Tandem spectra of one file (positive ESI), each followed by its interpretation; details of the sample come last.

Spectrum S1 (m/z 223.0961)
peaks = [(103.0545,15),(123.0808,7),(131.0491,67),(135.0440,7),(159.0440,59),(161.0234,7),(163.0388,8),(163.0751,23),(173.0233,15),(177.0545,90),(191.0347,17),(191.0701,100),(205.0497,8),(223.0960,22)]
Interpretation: Precursor loses CH4O to 191.0701, C2H6O to 177.0545, C2H4O2 to 163.0751. Fragments: 191.0701 C11H11O3+, 177.0545 C10H9O3+, 163.0751 C10H11O2+, 159.0440 C10H7O2+, 131.0491 C9H7O+, 103.0545 C8H7+. Ion C12H15O4+, likely [M+H]+ of C12H14O4; structure open. Confidence 0.89. tR 4.7 min.
Chance of each structure for C12H14O4 [M+H]+: 6% dimethyl 2-benzylpropanedioate, COC(=O)C(Cc1ccccc1)C(=O)OC; 4% dimethyl 3,3a,6,6a-tetrahydropentalene-1,4-dicarboxylate, COC(=O)C1=CCC2C(C(=O)OC)=CCC12; 90% none of these

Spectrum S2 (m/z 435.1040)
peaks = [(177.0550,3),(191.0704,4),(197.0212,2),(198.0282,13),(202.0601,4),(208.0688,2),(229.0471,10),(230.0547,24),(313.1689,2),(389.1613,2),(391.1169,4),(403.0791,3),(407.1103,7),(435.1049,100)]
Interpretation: Precursor loses CO to 407.1103, CH4O to 403.0791. Ion formula probably C22H20NaO8+. A better scan would help confirm this. Confidence 0.73. tR 4.5 min.

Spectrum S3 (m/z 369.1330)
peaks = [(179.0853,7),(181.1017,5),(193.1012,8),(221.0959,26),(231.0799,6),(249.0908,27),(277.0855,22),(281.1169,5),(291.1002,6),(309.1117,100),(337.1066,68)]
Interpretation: Precursor loses C2H4O2 to 309.1117. Fragments: 277.0855 C18H13O3+, 249.0908 C17H13O2+, 221.0959 C16H13O+, 193.1012 C15H13+. Ion C21H21O6+, likely [M+H]+ of C21H20O6; structure open. tR 4.7 min.

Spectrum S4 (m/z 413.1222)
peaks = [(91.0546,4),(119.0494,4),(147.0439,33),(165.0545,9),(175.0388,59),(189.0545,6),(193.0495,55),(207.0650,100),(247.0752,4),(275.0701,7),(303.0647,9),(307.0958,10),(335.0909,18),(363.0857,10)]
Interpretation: Assigned ions: 275.0701 C18H11O3+, 207.0650 C11H11O4+, 193.0495 C10H9O4+, 175.0388 C10H7O3+, 165.0545 C9H9O3+, 147.0439 C9H7O2+. Ion formula probably C22H21O8+. Confidence 0.59. tR 4.7 min.

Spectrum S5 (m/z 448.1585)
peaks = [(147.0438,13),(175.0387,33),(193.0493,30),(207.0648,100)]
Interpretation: Main product ions: 207.0648 C11H11O4+, 193.0493 C10H9O4+, 175.0387 C10H7O3+, 147.0438 C9H7O2+. Ion C22H26NO9+, likely [M+NH4]+ of C22H22O9; structure open. Confidence 0.73. tR 4.5 min.
Chance of each structure for C22H22O9 [M+NH4]+: 21% COc1cc(C=CC(=O)Oc2c(OC)cc(C=CC(=O)O)cc2OC)cc(OC)c1O; 79% none of these

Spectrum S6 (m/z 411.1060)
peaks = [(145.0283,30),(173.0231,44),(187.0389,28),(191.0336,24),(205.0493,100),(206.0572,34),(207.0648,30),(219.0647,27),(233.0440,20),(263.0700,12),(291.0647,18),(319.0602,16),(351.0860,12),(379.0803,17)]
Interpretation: Precursor loses CH4O to 379.0803, C2H4O2 to 351.0860. Fragments: 207.0648 C11H11O4+, 205.0493 C11H9O4+, 145.0283 C9H5O2+. Ion formula probably C22H19O8+. Confidence 0.52. tR 4.7 min.

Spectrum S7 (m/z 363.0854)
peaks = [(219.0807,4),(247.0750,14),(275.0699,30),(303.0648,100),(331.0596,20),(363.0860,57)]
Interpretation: Precursor loses CH4O to 331.0596, C2H4O2 to 303.0648. Fragments: 303.0648 C19H11O4+, 275.0699 C18H11O3+, 247.0750 C17H11O2+. Ion formula probably C21H15O6+. Confidence 0.81. tR 4.6 min.

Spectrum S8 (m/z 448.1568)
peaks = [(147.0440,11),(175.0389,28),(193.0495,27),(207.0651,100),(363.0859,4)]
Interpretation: Ranked ion formulas (unconfirmed): C20H27NNaO9+ (86% of fragment height). tR 4.7 min.

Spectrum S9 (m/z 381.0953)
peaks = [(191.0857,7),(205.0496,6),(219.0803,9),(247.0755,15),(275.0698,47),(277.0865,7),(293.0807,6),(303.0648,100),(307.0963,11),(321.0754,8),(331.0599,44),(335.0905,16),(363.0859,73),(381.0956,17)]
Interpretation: Precursor loses H2O to 363.0859, CH2O2 to 335.0905, C2H2O3 to 307.0963. Assigned ions: 363.0859 C21H15O6+, 331.0599 C20H11O5+. Ion formula probably C21H17O7+. tR 4.7 min.

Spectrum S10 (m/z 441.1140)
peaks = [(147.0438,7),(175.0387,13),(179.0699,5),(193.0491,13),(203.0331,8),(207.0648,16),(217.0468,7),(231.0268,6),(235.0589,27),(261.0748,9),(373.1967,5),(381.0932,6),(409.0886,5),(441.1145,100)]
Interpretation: Precursor loses CH4O to 409.0886, C2H4O2 to 381.0932. tR 4.5 min.

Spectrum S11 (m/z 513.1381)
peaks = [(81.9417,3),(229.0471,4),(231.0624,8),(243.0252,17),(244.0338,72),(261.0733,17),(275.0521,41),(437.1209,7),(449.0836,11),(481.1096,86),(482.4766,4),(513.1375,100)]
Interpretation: Ion formula probably C24H26NaO11+. A better scan would help confirm this. tR 4.5 min.

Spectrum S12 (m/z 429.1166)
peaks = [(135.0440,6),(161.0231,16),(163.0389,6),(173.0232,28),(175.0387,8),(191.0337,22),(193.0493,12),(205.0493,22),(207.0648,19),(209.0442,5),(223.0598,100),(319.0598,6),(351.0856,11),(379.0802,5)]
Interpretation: Reads as metal adduct ion. Confidence 0.65. tR 4.5 min.

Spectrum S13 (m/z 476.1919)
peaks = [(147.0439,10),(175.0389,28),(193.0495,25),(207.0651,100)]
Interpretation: Ranked ion formulas (unconfirmed): C24H30NO9+ (85% of fragment height). tR 4.6 min.

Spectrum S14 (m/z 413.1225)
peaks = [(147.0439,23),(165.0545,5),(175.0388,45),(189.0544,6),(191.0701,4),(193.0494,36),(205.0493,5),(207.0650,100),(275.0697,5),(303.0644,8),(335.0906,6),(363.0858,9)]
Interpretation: Fragments: 207.0650 C11H11O4+, 175.0388 C10H7O3+. Ion formula probably C22H21O8+. Confidence 0.59. tR 4.5 min.

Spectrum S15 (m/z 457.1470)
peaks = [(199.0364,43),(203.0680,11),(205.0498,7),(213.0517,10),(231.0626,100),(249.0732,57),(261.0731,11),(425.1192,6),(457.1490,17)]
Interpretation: Fragment formulas: 249.0732 C11H14NaO5+, 231.0626 C11H12NaO4+. Ion C22H26NaO9+, likely [M+Na]+ of C22H26O9; structure open. Confidence 0.81. tR 4.5 min.

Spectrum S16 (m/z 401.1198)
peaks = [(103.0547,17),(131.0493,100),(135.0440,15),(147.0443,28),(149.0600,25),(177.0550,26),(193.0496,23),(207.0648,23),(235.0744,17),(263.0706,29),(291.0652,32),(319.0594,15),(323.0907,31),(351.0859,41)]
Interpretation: Fragments with one fitting formula: 103.0547 C8H7+. tR 4.6 min.

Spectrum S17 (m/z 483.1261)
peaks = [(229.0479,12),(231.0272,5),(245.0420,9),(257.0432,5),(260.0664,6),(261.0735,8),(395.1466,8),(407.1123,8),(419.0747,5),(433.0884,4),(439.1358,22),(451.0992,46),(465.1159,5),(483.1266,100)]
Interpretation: Precursor loses H2O to 465.1159. Fragment formulas: 407.1123 C23H19O7+, 395.1466 C21H24NaO6+, 245.0420 C11H10NaO5+, 229.0479 C11H10NaO4+. Ion formula probably C23H24NaO10+. tR 4.5 min.

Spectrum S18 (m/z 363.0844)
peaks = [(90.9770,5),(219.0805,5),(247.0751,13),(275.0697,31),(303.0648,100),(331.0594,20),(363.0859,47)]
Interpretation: Precursor loses CH4O to 331.0594, C2H4O2 to 303.0648. Assigned ions: 247.0751 C17H11O2+, 219.0805 C16H11O+. Ion formula probably C21H15O6+. tR 4.7 min.

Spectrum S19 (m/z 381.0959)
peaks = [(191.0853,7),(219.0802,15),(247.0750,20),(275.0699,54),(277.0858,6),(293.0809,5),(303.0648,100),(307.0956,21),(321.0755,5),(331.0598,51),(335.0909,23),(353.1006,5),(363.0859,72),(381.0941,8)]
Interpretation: Precursor loses H2O to 363.0859, CH2O2 to 335.0909, C2H2O3 to 307.0956. Fragment formulas: 363.0859 C21H15O6+, 331.0598 C20H11O5+, 303.0648 C19H11O4+, 275.0699 C18H11O3+. Ion formula probably C21H17O7+. Confidence 0.66. tR 4.6 min.

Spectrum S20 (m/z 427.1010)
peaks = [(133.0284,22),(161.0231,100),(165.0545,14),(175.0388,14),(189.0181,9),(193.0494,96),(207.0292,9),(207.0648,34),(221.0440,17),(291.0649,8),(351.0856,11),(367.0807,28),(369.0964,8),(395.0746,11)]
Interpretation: Precursor loses C2H4O2 to 367.0807. Ranked ion formulas (unconfirmed): C16H20N4O8P+ (96% of fragment height). tR 4.5 min.

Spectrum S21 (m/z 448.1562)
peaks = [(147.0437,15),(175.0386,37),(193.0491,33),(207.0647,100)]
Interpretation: No confident match or formula. tR 4.6 min.

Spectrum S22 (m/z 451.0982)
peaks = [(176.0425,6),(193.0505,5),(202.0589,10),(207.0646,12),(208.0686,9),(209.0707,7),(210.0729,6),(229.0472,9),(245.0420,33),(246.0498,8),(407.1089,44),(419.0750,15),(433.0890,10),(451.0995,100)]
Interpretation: Precursor loses H2O to 433.0890, CO2 to 407.1089. tR 4.5 min.

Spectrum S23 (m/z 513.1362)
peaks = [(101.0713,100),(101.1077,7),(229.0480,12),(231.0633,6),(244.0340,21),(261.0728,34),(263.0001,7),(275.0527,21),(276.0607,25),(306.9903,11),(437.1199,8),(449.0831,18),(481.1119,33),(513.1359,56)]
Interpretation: Precursor loses CH4O to 481.1119. Fragment formulas: 481.1119 C23H22NaO10+, 275.0527 C12H12NaO6+. Ion formula probably C24H26NaO11+. tR 4.7 min.

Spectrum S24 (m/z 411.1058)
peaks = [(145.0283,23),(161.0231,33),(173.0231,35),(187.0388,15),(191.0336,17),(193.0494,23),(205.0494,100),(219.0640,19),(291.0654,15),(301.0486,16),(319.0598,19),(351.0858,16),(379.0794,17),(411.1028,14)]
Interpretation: Precursor loses C2H4O2 to 351.0858. Assigned ions: 205.0494 C11H9O4+, 161.0231 C9H5O3+. Ion formula probably C22H19O8+. Confidence 0.50. tR 4.5 min.

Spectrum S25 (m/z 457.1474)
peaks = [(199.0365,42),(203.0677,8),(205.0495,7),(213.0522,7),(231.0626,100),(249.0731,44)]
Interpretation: Fragment formulas: 249.0731 C11H14NaO5+, 231.0626 C11H12NaO4+, 213.0522 C11H10NaO3+, 205.0495 C11H9O4+, 203.0677 C10H12NaO3+, 199.0365 C10H8NaO3+. Ion C22H26NaO9+, likely [M+Na]+ of C22H26O9; structure open. Confidence 0.82. tR 4.6 min.

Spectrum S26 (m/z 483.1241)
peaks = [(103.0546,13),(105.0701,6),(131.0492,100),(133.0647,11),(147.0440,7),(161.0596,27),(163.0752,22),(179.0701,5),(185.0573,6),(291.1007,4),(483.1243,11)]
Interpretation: Fragments with one fitting formula: 133.0647 C9H9O+, 105.0701 C8H9+, 103.0546 C8H7+. tR 4.6 min.

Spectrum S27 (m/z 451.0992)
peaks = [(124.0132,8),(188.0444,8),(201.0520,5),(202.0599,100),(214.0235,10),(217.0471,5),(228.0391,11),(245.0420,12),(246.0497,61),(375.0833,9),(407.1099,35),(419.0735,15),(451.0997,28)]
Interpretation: Precursor loses CH4O to 419.0735, CO2 to 407.1099. Fragment formulas: 419.0735 C21H16NaO8+, 407.1099 C21H20NaO7+. Ion C22H20NaO9+, likely [M+Na]+ of C22H20O9; structure open. Confidence 0.73. tR 4.6 min.

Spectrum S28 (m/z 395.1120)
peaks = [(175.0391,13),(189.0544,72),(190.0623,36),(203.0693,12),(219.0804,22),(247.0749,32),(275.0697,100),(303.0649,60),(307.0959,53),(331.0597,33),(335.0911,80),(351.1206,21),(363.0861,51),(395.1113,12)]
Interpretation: Precursor loses CH4O to 363.0861, C2H4O2 to 335.0911, C6H8O6 to 219.0804. Main product ions: 335.0911 C20H15O5+, 189.0544 C11H9O3+. Ion formula C22H19O7+; adduct and structure open. Confidence 0.94. tR 4.6 min.

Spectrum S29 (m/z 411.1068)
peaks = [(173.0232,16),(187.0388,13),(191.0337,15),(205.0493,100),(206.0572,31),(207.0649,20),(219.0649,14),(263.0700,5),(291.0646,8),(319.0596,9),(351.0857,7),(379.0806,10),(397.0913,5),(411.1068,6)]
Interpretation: Precursor loses CH4O to 379.0806. Fragments: 207.0649 C11H11O4+, 205.0493 C11H9O4+, 191.0337 C10H7O4+. Ion formula probably C22H19O8+. Confidence 0.52. tR 4.6 min.

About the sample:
Organism or sample type: Stachytarpheta cayennensis
Mass spectrometer: Q Exactive
Preparation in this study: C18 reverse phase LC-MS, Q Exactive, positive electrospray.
Run details: latitude and longitude as deposited: 21.64 N, 158.06 W; material: plant; extract: methanol-water (4:1); method: C18 reverse phase, positive mode, Q Exactive
Study: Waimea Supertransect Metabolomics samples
